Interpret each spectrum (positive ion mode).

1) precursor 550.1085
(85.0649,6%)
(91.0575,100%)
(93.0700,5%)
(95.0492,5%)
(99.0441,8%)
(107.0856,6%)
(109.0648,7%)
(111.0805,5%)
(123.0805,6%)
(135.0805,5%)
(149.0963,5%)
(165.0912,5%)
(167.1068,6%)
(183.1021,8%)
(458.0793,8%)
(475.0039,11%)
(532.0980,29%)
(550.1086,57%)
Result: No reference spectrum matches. Candidate ion formulas, none certain: C29H25ClNO6S+, score 0.10; C17H28NO17S+, score 0.10. Losses from the precursor: H2O to 532.0980. By mass alone: 167.1068 C10H15O2+, 165.0912 C10H13O2+, 109.0648 C7H9O+, 107.0856 C8H11+, 99.0441 C5H7O2+, 85.0649 C5H9O+. It comes off at 9.8 min.

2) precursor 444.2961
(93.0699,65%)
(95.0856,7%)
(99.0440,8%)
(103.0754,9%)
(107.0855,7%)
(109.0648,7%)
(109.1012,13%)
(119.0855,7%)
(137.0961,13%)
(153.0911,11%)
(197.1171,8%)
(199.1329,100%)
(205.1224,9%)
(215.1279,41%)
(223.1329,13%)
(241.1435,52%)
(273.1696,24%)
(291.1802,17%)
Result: Ion C23H42NO7+, likely [M+NH4]+ of C23H38O7; structure open. It comes off at 9.8 min.
Assigned peaks: 291.1802 C14H27O6+ | 273.1696 C14H25O5+ | 241.1435 C13H21O4+ | 223.1329 C13H19O3+ | 215.1279 C11H19O4+ | 205.1224 C13H17O2+ | 199.1329 C11H19O3+ | 197.1171 C11H17O3+ | 153.0911 C9H13O2+ | 137.0961 C9H13O+ | 119.0855 C9H11+ | 109.1012 C8H13+ | 109.0648 C7H9O+ | 107.0855 C8H11+ | 103.0754 C5H11O2+ | 99.0440 C5H7O2+ | 95.0856 C7H11+ | 93.0699 C7H9+

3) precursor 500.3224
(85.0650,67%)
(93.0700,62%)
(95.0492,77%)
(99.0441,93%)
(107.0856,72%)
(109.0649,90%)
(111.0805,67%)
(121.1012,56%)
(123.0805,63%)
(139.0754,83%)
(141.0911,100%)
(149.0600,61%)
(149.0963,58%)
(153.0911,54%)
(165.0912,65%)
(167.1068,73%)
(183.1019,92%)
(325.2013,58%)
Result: Ion C26H46NO8+, likely [M+NH4]+ of C26H42O8; structure open. It comes off at 9.8 min.
Assigned peaks: 325.2013 C18H29O5+ | 183.1019 C10H15O3+ | 167.1068 C10H15O2+ | 165.0912 C10H13O2+ | 153.0911 C9H13O2+ | 149.0600 C9H9O2+ | 141.0911 C8H13O2+ | 139.0754 C8H11O2+ | 111.0805 C7H11O+ | 109.0649 C7H9O+ | 107.0856 C8H11+ | 99.0441 C5H7O2+ | 95.0492 C6H7O+ | 93.0700 C7H9+ | 85.0650 C5H9O+

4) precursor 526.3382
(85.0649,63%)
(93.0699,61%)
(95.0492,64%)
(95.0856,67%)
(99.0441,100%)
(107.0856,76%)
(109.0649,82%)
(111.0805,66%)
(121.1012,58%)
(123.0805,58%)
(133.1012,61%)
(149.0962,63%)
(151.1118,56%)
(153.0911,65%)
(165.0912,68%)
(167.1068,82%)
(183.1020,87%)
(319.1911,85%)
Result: Ion C28H48NO8+, likely [M+NH4]+ of C28H44O8; structure open. It comes off at 9.9 min.
Assigned peaks: 319.1911 C19H27O4+ | 183.1020 C10H15O3+ | 167.1068 C10H15O2+ | 165.0912 C10H13O2+ | 153.0911 C9H13O2+ | 151.1118 C10H15O+ | 111.0805 C7H11O+ | 109.0649 C7H9O+ | 107.0856 C8H11+ | 99.0441 C5H7O2+ | 95.0856 C7H11+ | 95.0492 C6H7O+ | 93.0699 C7H9+ | 85.0649 C5H9O+

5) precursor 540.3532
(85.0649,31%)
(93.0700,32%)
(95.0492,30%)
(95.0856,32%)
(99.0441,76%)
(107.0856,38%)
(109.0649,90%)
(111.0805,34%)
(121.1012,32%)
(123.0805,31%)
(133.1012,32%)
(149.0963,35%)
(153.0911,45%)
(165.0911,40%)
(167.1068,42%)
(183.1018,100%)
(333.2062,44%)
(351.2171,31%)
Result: Ion C29H50NO8+, likely [M+NH4]+ of C29H46O8; structure open. It comes off at 9.9 min.
Assigned peaks: 351.2171 C20H31O5+ | 333.2062 C20H29O4+ | 183.1018 C10H15O3+ | 167.1068 C10H15O2+ | 165.0911 C10H13O2+ | 153.0911 C9H13O2+ | 111.0805 C7H11O+ | 109.0649 C7H9O+ | 107.0856 C8H11+ | 99.0441 C5H7O2+ | 95.0856 C7H11+ | 95.0492 C6H7O+ | 93.0700 C7H9+ | 85.0649 C5H9O+

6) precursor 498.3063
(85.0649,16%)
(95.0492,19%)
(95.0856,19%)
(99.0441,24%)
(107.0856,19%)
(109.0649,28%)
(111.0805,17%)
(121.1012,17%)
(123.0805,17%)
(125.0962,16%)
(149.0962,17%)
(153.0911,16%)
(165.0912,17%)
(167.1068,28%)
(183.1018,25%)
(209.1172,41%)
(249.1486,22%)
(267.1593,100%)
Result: Ion C26H44NO8+, likely [M+NH4]+ of C26H40O8; structure open. It comes off at 9.9 min.
Assigned peaks: 267.1593 C15H23O4+ | 249.1486 C15H21O3+ | 209.1172 C12H17O3+ | 183.1018 C10H15O3+ | 167.1068 C10H15O2+ | 165.0912 C10H13O2+ | 153.0911 C9H13O2+ | 125.0962 C8H13O+ | 111.0805 C7H11O+ | 109.0649 C7H9O+ | 107.0856 C8H11+ | 99.0441 C5H7O2+ | 95.0856 C7H11+ | 95.0492 C6H7O+ | 85.0649 C5H9O+

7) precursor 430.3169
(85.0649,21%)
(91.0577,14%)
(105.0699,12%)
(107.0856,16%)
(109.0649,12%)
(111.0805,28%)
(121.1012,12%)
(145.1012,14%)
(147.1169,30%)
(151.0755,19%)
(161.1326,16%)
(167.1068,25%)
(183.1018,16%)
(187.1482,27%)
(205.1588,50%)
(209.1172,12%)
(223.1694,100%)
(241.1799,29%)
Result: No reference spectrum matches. Candidate ion formulas, none certain: C23H44NO6+, score 0.74. Under C23H44NO6+: fragment formulas: 241.1799 C14H25O3+, 223.1694 C14H23O2+, 209.1172 C12H17O3+, 205.1588 C14H21O+, 187.1482 C14H19+, 183.1018 C10H15O3+, 167.1068 C10H15O2+, 161.1326 C12H17+, 151.0755 C9H11O2+, 147.1169 C11H15+, 111.0805 C7H11O+, 109.0649 C7H9O+, 107.0856 C8H11+, 105.0699 C8H9+, 85.0649 C5H9O+. It comes off at 9.9 min.

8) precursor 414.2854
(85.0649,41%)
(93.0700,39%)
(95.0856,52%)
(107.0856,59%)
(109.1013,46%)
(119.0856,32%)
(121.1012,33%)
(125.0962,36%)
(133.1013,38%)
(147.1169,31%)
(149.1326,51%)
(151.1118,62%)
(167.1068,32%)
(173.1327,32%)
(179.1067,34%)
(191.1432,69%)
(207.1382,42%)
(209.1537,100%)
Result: Ion C22H40NO6+, likely [M+NH4]+ of C22H36O6; structure open. It comes off at 9.9 min.
Assigned peaks: 209.1537 C13H21O2+ | 207.1382 C13H19O2+ | 191.1432 C13H19O+ | 179.1067 C11H15O2+ | 173.1327 C13H17+ | 167.1068 C10H15O2+ | 151.1118 C10H15O+ | 149.1326 C11H17+ | 147.1169 C11H15+ | 125.0962 C8H13O+ | 119.0856 C9H11+ | 109.1013 C8H13+ | 107.0856 C8H11+ | 95.0856 C7H11+ | 93.0700 C7H9+ | 85.0649 C5H9O+

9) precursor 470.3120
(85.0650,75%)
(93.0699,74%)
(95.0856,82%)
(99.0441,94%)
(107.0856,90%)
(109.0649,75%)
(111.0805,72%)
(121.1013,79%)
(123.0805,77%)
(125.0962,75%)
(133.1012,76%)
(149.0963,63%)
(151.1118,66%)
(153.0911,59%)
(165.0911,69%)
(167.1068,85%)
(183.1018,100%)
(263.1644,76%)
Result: Ion C25H44NO7+, likely [M+NH4]+ of C25H40O7; structure open. It comes off at 9.9 min.
Assigned peaks: 263.1644 C16H23O3+ | 183.1018 C10H15O3+ | 167.1068 C10H15O2+ | 165.0911 C10H13O2+ | 153.0911 C9H13O2+ | 151.1118 C10H15O+ | 125.0962 C8H13O+ | 111.0805 C7H11O+ | 109.0649 C7H9O+ | 107.0856 C8H11+ | 99.0441 C5H7O2+ | 95.0856 C7H11+ | 93.0699 C7H9+ | 85.0650 C5H9O+

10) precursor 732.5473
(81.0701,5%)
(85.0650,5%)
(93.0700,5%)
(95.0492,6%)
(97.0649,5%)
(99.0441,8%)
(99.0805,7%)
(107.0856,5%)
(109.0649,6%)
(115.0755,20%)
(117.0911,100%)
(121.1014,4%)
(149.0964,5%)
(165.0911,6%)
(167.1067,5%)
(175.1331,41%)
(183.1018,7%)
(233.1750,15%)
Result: Tentatively PPG (12), CC(O)COC(C)COC(C)COC(C)COC(C)COC(C)COC(C)COC(C)COC(C)COC(C)COC(C)COC(C)CO (C36H74O13, [M+NH4]+). Likely class: Organooxygen compounds. It comes off at 9.9 min.
Assigned peaks: 233.1750 C12H25O4+ | 183.1018 C10H15O3+ | 175.1331 C9H19O3+ | 167.1067 C10H15O2+ | 165.0911 C10H13O2+ | 117.0911 C6H13O2+ | 115.0755 C6H11O2+ | 109.0649 C7H9O+ | 107.0856 C8H11+ | 99.0805 C6H11O+ | 99.0441 C5H7O2+ | 97.0649 C6H9O+ | 95.0492 C6H7O+ | 93.0700 C7H9+ | 85.0650 C5H9O+ | 81.0701 C6H9+
Possible structures for C36H74O13 [M+NH4]+ (probability): PPG (12), CC(O)COC(C)COC(C)COC(C)COC(C)COC(C)COC(C)COC(C)COC(C)COC(C)COC(C)COC(C)CO (0.65) | OCCCOCCCOCCCOCCCOCCCOCCCOCCCOCCCOCCCOCCCOCCCOCCCO (0.05) | none of these (0.30)

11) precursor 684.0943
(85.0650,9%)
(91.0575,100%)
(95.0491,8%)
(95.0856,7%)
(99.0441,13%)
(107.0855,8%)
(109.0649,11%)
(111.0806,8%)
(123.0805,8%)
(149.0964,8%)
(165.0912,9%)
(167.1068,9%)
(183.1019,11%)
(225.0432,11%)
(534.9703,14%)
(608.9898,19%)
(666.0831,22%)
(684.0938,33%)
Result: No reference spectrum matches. Candidate ion formulas, none certain: C20H30NO23S+, score 0.08. Losses from the precursor: H2O to 666.0831. By mass alone: 167.1068 C10H15O2+, 165.0912 C10H13O2+, 111.0806 C7H11O+, 109.0649 C7H9O+, 107.0855 C8H11+, 99.0441 C5H7O2+, 95.0856 C7H11+, 95.0491 C6H7O+, 85.0650 C5H9O+. It comes off at 10.0 min.

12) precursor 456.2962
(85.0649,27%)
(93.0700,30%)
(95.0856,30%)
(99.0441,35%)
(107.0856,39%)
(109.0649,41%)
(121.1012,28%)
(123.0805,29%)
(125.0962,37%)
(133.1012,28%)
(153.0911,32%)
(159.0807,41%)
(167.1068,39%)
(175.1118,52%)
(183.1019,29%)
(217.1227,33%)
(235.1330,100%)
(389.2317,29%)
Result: Ion C24H42NO7+, likely [M+NH4]+ of C24H38O7; structure open. It comes off at 10.0 min.
Assigned peaks: 389.2317 C23H33O5+ (CH9NO2 lost) | 235.1330 C14H19O3+ | 217.1227 C14H17O2+ | 183.1019 C10H15O3+ | 175.1118 C12H15O+ | 167.1068 C10H15O2+ | 159.0807 C11H11O+ | 153.0911 C9H13O2+ | 125.0962 C8H13O+ | 109.0649 C7H9O+ | 107.0856 C8H11+ | 99.0441 C5H7O2+ | 95.0856 C7H11+ | 93.0700 C7H9+ | 85.0649 C5H9O+

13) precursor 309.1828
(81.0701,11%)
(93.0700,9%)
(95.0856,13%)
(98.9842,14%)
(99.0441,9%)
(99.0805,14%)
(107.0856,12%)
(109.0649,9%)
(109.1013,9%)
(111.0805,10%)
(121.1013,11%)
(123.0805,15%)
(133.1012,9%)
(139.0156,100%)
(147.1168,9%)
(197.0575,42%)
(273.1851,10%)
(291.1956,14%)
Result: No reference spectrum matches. Candidate ion formulas, none certain: C14H30O5P+, score 0.27. By mass alone: 147.1168 C11H15+, 111.0805 C7H11O+, 109.1013 C8H13+, 109.0649 C7H9O+, 107.0856 C8H11+, 99.0805 C6H11O+, 99.0441 C5H7O2+, 95.0856 C7H11+, 93.0700 C7H9+, 81.0701 C6H9+. It comes off at 10.0 min.

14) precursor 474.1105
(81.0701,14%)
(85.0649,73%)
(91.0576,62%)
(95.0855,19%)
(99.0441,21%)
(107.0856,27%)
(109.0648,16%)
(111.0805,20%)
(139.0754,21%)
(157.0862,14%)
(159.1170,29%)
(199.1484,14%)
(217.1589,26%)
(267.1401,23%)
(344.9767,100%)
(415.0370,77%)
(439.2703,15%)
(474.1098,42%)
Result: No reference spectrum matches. No formula scored well. Losses from the precursor: C3H9N to 415.0370. By mass alone: 159.1170 C12H15+, 157.0862 C8H13O3+, 139.0754 C8H11O2+, 111.0805 C7H11O+, 109.0648 C7H9O+, 107.0856 C8H11+, 99.0441 C5H7O2+, 95.0855 C7H11+, 85.0649 C5H9O+, 81.0701 C6H9+. It comes off at 10.0 min.

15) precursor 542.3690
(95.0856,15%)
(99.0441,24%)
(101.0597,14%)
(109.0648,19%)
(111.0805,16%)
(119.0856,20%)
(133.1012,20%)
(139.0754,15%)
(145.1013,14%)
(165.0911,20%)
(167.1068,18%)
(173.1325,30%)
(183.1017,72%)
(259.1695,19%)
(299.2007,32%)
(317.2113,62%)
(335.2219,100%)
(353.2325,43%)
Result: Ion C29H52NO8+, likely [M+NH4]+ of C29H48O8; structure open. It comes off at 10.0 min.
Assigned peaks: 353.2325 C20H33O5+ | 335.2219 C20H31O4+ | 259.1695 C17H23O2+ | 183.1017 C10H15O3+ | 173.1325 C13H17+ | 167.1068 C10H15O2+ | 165.0911 C10H13O2+ | 139.0754 C8H11O2+ | 119.0856 C9H11+ | 111.0805 C7H11O+ | 109.0648 C7H9O+ | 101.0597 C5H9O2+ | 99.0441 C5H7O2+ | 95.0856 C7H11+

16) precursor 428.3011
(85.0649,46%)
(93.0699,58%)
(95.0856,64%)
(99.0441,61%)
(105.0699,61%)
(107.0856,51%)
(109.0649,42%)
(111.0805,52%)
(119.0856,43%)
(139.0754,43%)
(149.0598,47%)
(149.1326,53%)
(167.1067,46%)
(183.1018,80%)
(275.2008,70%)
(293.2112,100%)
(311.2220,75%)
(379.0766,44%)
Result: Best ion formula, uncertain: C23H42NO6+. This scan alone may not settle the call. It comes off at 10.0 min.
Assigned peaks: 311.2220 C18H31O4+ | 293.2112 C18H29O3+ | 183.1018 C10H15O3+ | 167.1067 C10H15O2+ | 149.1326 C11H17+ | 149.0598 C9H9O2+ | 139.0754 C8H11O2+ | 119.0856 C9H11+ | 111.0805 C7H11O+ | 109.0649 C7H9O+ | 107.0856 C8H11+ | 105.0699 C8H9+ | 99.0441 C5H7O2+ | 95.0856 C7H11+ | 93.0699 C7H9+ | 85.0649 C5H9O+

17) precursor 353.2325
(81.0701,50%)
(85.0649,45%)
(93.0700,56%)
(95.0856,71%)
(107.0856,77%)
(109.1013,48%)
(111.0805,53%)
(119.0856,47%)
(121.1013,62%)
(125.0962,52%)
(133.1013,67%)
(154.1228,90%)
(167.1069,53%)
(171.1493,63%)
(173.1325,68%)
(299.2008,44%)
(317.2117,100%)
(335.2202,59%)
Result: Ion C20H33O5+, likely [M+H]+ of C20H32O5; structure open. It comes off at 10.0 min.
Assigned peaks: 317.2117 C20H29O3+ (2 H2O lost) | 299.2008 C20H27O2+ (3 H2O lost) | 173.1325 C13H17+ | 167.1069 C10H15O2+ | 125.0962 C8H13O+ | 119.0856 C9H11+ | 111.0805 C7H11O+ | 109.1013 C8H13+ | 107.0856 C8H11+ | 95.0856 C7H11+ | 93.0700 C7H9+ | 85.0649 C5H9O+ | 81.0701 C6H9+

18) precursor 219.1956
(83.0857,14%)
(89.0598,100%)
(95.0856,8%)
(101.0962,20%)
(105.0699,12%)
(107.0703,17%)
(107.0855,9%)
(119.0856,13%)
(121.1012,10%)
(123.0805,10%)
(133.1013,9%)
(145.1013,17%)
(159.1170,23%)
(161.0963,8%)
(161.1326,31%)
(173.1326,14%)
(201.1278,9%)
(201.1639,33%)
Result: [M+H]+ of C12H26O3; a weak lead is 1-[2-(2-butoxyethoxy)ethoxy]butane, CCCCOCCOCCOCCCC or something close to it. It comes off at 10.1 min.

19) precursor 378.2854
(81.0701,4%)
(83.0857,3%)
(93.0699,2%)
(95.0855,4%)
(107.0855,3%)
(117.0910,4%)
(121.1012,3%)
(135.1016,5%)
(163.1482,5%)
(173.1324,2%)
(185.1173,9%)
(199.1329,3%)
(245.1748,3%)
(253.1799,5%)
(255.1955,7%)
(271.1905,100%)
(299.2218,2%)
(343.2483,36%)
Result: Ion C19H40NO6+, likely [M+NH4]+ of C19H36O6; structure open. Much of the strong signal is not assigned to this ion. It comes off at 10.1 min.

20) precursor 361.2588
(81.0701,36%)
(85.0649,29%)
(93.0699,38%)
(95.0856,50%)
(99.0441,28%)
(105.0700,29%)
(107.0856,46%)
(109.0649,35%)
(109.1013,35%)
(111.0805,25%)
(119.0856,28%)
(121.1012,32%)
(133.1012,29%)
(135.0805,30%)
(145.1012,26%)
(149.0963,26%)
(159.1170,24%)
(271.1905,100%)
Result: Ion C19H37O6+, likely [M+H]+ of C19H36O6; structure open. It comes off at 10.1 min.
Assigned peaks: 271.1905 C15H27O4+ (C4H10O2 lost) | 159.1170 C12H15+ | 119.0856 C9H11+ | 111.0805 C7H11O+ | 109.1013 C8H13+ | 109.0649 C7H9O+ | 107.0856 C8H11+ | 105.0700 C8H9+ | 99.0441 C5H7O2+ | 95.0856 C7H11+ | 93.0699 C7H9+ | 85.0649 C5H9O+ | 81.0701 C6H9+

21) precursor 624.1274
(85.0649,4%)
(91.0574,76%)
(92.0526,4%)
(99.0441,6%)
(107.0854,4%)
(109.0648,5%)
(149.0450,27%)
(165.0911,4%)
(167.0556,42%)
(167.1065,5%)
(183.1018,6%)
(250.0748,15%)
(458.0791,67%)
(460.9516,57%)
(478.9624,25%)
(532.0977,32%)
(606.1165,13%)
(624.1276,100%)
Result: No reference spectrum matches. No formula scored well. Losses from the precursor: H2O to 606.1165. By mass alone: 165.0911 C10H13O2+, 149.0450 C5H9O5+, 109.0648 C7H9O+, 107.0854 C8H11+, 99.0441 C5H7O2+, 85.0649 C5H9O+. It comes off at 10.1 min.

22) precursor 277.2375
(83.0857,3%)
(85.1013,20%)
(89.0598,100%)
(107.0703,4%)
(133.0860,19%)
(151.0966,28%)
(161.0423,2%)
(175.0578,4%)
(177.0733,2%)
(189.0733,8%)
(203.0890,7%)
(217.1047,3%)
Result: [M+H]+ of C15H32O4, probably 2-[2-(2-nonoxyethoxy)ethoxy]ethanol, CCCCCCCCCOCCOCCOCCO. Likely class: Organooxygen compounds. It comes off at 10.1 min.
Assigned peaks: 151.0966 C6H15O4+ | 107.0703 C4H11O3+ | 85.1013 C6H13+
Possible structures for C15H32O4 [M+H]+ (probability): 2-[2-(2-nonoxyethoxy)ethoxy]ethanol, CCCCCCCCCOCCOCCOCCO (0.73) | 2-[2-[2-(2-methyloctoxy)ethoxy]ethoxy]ethanol, CCCCCCC(C)COCCOCCOCCO (0.03) | none of these (0.24)

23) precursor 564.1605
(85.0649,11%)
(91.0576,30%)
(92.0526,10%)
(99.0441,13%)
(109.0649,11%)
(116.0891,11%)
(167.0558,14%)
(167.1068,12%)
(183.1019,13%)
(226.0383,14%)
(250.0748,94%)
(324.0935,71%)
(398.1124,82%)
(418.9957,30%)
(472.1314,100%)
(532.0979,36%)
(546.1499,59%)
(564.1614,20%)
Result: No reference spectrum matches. No formula scored well. Losses from the precursor: H2O to 546.1499. By mass alone: 167.1068 C10H15O2+, 109.0649 C7H9O+, 99.0441 C5H7O2+, 85.0649 C5H9O+. It comes off at 10.1 min.

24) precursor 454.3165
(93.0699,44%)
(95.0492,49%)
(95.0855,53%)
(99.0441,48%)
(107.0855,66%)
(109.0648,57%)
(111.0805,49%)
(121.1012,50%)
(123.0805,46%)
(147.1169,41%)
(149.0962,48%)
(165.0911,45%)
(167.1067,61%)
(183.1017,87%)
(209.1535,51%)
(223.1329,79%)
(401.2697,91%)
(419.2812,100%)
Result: Ion C25H44NO6+, likely [M+NH4]+ of C25H40O6; structure open. It comes off at 10.1 min.
Assigned peaks: 401.2697 C25H37O4+ (2 H2O + NH3 lost) | 223.1329 C13H19O3+ | 209.1535 C13H21O2+ | 183.1017 C10H15O3+ | 167.1067 C10H15O2+ | 165.0911 C10H13O2+ | 147.1169 C11H15+ | 111.0805 C7H11O+ | 109.0648 C7H9O+ | 107.0855 C8H11+ | 99.0441 C5H7O2+ | 95.0855 C7H11+ | 95.0492 C6H7O+ | 93.0699 C7H9+

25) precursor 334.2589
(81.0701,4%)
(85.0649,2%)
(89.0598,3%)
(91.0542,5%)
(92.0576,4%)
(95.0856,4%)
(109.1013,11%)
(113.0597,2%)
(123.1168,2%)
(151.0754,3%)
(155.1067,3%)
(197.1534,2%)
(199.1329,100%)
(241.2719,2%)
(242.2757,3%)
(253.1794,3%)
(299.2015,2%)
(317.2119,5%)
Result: Ion C17H36NO5+, likely [M+NH4]+ of C17H32O5; structure open. Much of the strong signal is not assigned to this ion. It comes off at 10.1 min.

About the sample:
Source given for the study: environmental samples
Acquired on: Q Exactive
Study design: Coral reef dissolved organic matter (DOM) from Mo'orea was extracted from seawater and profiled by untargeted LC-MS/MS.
Method: Q Exactive LC-MS/MS, PPL extract
Setting: coral reef, Mo'orea
Material: seawater DOM (PPL extract)
Project: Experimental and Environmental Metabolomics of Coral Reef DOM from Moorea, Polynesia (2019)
